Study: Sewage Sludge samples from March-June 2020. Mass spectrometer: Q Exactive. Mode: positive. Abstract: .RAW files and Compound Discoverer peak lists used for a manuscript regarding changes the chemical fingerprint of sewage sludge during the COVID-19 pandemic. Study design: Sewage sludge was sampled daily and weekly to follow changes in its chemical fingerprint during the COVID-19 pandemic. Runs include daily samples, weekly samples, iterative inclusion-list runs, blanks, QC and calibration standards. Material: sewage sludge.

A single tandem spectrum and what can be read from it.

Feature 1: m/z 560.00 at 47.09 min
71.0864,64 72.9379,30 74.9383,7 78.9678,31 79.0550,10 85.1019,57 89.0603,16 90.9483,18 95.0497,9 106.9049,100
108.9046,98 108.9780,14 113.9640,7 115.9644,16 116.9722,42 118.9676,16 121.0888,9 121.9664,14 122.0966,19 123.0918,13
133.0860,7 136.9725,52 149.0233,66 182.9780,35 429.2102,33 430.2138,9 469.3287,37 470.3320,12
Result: Small ions: 123.0918 C7H11N2+, 122.0966 C8H12N+, 95.0497 C6H7O+, 89.0603 C4H9O2+, 85.1019 C6H13+, 79.0550 C6H7+, 71.0864 C5H11+.
